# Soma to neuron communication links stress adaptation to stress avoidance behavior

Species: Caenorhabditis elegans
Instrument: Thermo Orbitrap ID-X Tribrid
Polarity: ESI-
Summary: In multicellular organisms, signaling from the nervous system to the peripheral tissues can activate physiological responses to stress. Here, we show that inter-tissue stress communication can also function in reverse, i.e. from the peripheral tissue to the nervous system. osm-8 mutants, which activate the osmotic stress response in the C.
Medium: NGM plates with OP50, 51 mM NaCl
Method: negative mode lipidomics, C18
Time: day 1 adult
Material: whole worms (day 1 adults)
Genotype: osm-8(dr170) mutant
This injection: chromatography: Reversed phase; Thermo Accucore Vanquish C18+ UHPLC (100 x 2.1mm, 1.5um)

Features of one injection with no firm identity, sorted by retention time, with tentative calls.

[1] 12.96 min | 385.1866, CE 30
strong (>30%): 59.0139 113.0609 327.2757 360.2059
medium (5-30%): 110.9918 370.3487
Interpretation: Ion formula probably C19H29O8-. A better scan would help confirm this. The spectrum may be mixed.
Assigned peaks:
  113.0609 C6H9O2-
  59.0139 C2H3O2-

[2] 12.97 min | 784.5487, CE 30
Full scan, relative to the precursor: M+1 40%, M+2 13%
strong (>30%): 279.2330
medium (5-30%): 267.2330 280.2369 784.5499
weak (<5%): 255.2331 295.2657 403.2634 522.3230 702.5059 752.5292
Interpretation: Ion C43H79NO9P-, likely [M-H]- of C43H80NO9P; structure open. Likely class: Glycerophospholipids.
Structure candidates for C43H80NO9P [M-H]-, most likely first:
  CCCCCC=CCC=CCCCCCCCC(=O)OC(COC(C)=O)COP(=O)(O)OCCNC(=O)CCCCCCCCCCCCCCCCC, p=0.05
  CCCCCC=CCC=CCCCCCCCC(=O)OCC(COP(=O)(O)OCCNC(=O)CCCCCCCCC)OC(=O)CCCCCCCCC, p=0.03
  CCCCCC=CCC=CCCCCCCCC(=O)OCC(COP(=O)(O)OCCNC(=O)CCCCC)OC(=O)CCCCCCCCCCCCC, p=0.03
  none of these, p=0.89
Assigned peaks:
  784.5499 C43H79NO9P- precursor
  279.2330 C18H31O2-
  267.2330 C17H31O2-
  255.2331 C16H31O2-

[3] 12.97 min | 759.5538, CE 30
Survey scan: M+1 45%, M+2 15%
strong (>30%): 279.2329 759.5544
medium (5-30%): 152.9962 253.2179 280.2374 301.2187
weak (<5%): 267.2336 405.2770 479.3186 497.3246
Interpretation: Ion formula probably C42H80O9P-.
Assigned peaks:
  759.5544 C42H80O9P- precursor
  405.2770 C21H42O5P-
  279.2329 C18H31O2-
  253.2179 C16H29O2-
  152.9962 C3H6O5P-
